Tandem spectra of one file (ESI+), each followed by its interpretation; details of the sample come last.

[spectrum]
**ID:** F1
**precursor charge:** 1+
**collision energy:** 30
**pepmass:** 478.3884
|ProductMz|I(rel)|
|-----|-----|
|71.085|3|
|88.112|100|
Tentative composition C29H52NO4+. Confidence 0.74. Elutes at 20.3 min.

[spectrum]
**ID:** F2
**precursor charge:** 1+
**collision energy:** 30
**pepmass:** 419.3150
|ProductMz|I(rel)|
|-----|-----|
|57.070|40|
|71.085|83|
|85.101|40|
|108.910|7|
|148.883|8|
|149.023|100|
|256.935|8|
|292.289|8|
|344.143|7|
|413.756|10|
Likely formula C26H42O4 ([M+H]+, ion C26H43O4+). Likely class: Benzene and substituted derivatives. Confidence 0.97. Elutes at 20.3 min.
Candidates for C26H42O4 [M+H]+, with the chance of each: 30% Diisononyl phthalate, CC(C)CCCCCCOC(=O)c1ccccc1C(=O)OCCCCCCC(C)C; 5% Bis(3,5,5-trimethylhexyl) phthalate, CC(CCOC(=O)c1ccccc1C(=O)OCCC(C)CC(C)(C)C)CC(C)(C)C; 3% bis(2,4-dimethylheptyl) benzene-1,2-dicarboxylate, CCCC(C)CC(C)COC(=O)c1ccccc1C(=O)OCC(C)CC(C)CCC; 62% none of these

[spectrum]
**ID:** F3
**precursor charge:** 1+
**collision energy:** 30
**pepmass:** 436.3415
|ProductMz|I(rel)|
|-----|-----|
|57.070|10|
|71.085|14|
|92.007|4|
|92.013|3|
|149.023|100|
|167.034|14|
Likely formula C26H42O4 ([M+NH4]+, ion C26H46NO4+). Likely class: Benzene and substituted derivatives. Confidence 0.93. Elutes at 20.3 min.
Candidates for C26H42O4 [M+NH4]+, with the chance of each: 11% Dinonyl phthalate, CCCCCCCCCOC(=O)c1ccccc1C(=O)OCCCCCCCCC; 5% Octyl decyl phthalate, CCCCCCCCCCOC(=O)c1ccccc1C(=O)OCCCCCCCC; 4% 1-O-heptyl 2-O-undecyl benzene-1,2-dicarboxylate, CCCCCCCCCCCOC(=O)c1ccccc1C(=O)OCCCCCCC; 3% bis(2-ethylheptyl) benzene-1,2-dicarboxylate, CCCCCC(CC)COC(=O)c1ccccc1C(=O)OCC(CC)CCCCC; 77% none of these

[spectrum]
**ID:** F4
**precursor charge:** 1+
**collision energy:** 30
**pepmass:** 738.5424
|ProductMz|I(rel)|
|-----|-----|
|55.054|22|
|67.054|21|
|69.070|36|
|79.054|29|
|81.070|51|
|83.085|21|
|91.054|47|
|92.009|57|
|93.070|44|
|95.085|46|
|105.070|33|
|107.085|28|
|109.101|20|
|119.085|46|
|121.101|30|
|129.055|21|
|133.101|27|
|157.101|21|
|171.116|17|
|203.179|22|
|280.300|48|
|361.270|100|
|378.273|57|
Ion formula C42H77NO7P+; adduct and structure open. Likely class: Glycerophospholipids. Confidence 1.00. Elutes at 20.4 min.

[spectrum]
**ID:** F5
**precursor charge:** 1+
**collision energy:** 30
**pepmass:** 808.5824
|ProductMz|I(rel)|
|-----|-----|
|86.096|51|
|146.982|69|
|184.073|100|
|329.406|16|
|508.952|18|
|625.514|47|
Tentative composition C44H84NNaO8P+. Likely class: Glycerophospholipids. Confidence 0.77. Elutes at 20.4 min.

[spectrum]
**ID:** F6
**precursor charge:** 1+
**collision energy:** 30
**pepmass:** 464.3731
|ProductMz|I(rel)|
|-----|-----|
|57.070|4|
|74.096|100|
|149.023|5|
Tentative composition C28H50NO4+. Confidence 0.78. Elutes at 20.4 min.

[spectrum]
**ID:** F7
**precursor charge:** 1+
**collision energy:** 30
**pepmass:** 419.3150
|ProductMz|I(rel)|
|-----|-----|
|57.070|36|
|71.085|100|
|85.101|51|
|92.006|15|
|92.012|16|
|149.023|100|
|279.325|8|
Likely formula C26H42O4 ([M+H]+, ion C26H43O4+). Likely class: Benzene and substituted derivatives. Confidence 0.97. Elutes at 20.4 min.
Candidates for C26H42O4 [M+H]+, with the chance of each: 30% Diisononyl phthalate, CC(C)CCCCCCOC(=O)c1ccccc1C(=O)OCCCCCCC(C)C; 5% Bis(3,5,5-trimethylhexyl) phthalate, CC(CCOC(=O)c1ccccc1C(=O)OCCC(C)CC(C)(C)C)CC(C)(C)C; 3% bis(2,4-dimethylheptyl) benzene-1,2-dicarboxylate, CCCC(C)CC(C)COC(=O)c1ccccc1C(=O)OCC(C)CC(C)CCC; 62% none of these

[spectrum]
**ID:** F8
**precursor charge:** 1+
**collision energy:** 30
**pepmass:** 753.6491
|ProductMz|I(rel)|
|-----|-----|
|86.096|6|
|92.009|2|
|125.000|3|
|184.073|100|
Ranked ion formulas (unconfirmed): C41H90N2O7P+, score 0.11. By mass alone: 86.096 C5H12N+. Elutes at 20.4 min.

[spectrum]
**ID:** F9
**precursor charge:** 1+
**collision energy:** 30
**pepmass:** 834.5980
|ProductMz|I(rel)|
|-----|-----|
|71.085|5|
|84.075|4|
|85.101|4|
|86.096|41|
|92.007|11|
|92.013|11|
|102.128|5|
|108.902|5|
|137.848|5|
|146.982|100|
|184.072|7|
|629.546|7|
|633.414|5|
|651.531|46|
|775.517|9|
Likely formula C46H86NO8P ([M+Na]+, ion C46H86NNaO8P+). A better scan would help confirm this. Confidence 0.78. Elutes at 20.4 min.

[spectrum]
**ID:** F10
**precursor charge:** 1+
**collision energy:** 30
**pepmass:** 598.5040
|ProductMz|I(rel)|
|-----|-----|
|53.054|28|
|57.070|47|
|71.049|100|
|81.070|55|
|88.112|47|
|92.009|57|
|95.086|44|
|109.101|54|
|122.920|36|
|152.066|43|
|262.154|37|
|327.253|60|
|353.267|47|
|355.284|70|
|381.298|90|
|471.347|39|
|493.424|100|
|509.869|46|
Tentative composition C35H68NO6+. Likely class: Glycerolipids. A better scan would help confirm this. Confidence 0.88. Elutes at 20.4 min.

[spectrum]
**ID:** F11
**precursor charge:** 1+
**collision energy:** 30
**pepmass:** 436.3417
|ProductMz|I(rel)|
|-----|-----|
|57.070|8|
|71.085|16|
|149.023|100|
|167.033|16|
Likely formula C26H42O4 ([M+NH4]+, ion C26H46NO4+). Confidence 0.93. Elutes at 20.4 min.
Candidates for C26H42O4 [M+NH4]+, with the chance of each: 11% Dinonyl phthalate, CCCCCCCCCOC(=O)c1ccccc1C(=O)OCCCCCCCCC; 5% Octyl decyl phthalate, CCCCCCCCCCOC(=O)c1ccccc1C(=O)OCCCCCCCC; 4% 1-O-heptyl 2-O-undecyl benzene-1,2-dicarboxylate, CCCCCCCCCCCOC(=O)c1ccccc1C(=O)OCCCCCCC; 3% bis(2-ethylheptyl) benzene-1,2-dicarboxylate, CCCCCC(CC)COC(=O)c1ccccc1C(=O)OCC(CC)CCCCC; 77% none of these

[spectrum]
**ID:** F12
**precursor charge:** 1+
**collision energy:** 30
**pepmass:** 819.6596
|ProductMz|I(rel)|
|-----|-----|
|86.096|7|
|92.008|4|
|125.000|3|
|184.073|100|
Tentative composition C45H92N2O8P+. A better scan would help confirm this. Confidence 0.72. Elutes at 20.5 min.

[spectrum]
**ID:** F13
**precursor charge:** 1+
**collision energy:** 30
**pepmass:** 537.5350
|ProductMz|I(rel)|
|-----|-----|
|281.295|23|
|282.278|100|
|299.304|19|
[M+H]+ of C34H68N2O2; a weak lead is N-[2-(hexadecanoylamino)ethyl]hexadecanamide, CCCCCCCCCCCCCCCC(=O)NCCNC(=O)CCCCCCCCCCCCCCC or something close to it. Likely class: Fatty Acyls. Confidence 0.58. Elutes at 20.5 min.
Candidates for C34H68N2O2 [M+H]+, with the chance of each: 58% N-[2-(hexadecanoylamino)ethyl]hexadecanamide, CCCCCCCCCCCCCCCC(=O)NCCNC(=O)CCCCCCCCCCCCCCC; 4% 2-hexyl-N-[2-(2-hexyldecanoylamino)ethyl]decanamide, CCCCCCCCC(CCCCCC)C(=O)NCCNC(=O)C(CCCCCC)CCCCCCCC; 38% none of these

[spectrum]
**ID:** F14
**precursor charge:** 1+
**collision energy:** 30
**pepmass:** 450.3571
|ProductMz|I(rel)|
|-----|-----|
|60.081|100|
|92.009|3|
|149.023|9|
Ion formula C27H48NO4+; adduct and structure open. A better scan would help confirm this. Confidence 0.95. Elutes at 20.5 min.

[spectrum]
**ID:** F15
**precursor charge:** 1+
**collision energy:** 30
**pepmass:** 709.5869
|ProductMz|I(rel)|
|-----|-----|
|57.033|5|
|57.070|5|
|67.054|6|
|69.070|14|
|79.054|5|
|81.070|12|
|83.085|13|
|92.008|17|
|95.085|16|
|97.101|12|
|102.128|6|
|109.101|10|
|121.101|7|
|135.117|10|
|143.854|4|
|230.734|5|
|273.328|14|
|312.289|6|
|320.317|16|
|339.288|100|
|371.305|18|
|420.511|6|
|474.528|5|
Ranked ion formulas (unconfirmed): C45H77N2O4+, score 0.69. By mass alone: 95.085 C7H11+, 83.085 C6H11+, 69.070 C5H9+. Elutes at 20.5 min.

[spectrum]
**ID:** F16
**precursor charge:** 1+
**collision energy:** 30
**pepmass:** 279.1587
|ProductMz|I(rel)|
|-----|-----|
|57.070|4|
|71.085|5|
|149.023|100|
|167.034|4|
[M+H]+ of C16H22O4; best candidate, uncertain: MEHP, CCCCC(CC)COC(=O)c1ccccc1C(=O)O. Likely class: Benzene and substituted derivatives. Confidence 0.66. Elutes at 20.5 min.
Candidates for C16H22O4 [M+H]+, with the chance of each: 66% MEHP, CCCCC(CC)COC(=O)c1ccccc1C(=O)O; 4% Octyl hydrogen phthalate, CCCCCCCCOC(=O)c1ccccc1C(=O)O; 30% none of these

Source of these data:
Organism or sample type: Mus musculus
Mass spectrometer: Thermo Q Exactive Orbitrap
Preparation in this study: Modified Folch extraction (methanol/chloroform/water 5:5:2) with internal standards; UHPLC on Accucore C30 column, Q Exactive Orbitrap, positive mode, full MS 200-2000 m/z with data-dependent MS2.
Sample metadata: treatment: iso-FA 16:0[D7] tracer; time: 96 h; material: differentiated adipocytes (cultured cells); strain: 3T3-L1; dose: 100 uM; genotype: Bckdha knockout; cobalamin: 500 nM
Study: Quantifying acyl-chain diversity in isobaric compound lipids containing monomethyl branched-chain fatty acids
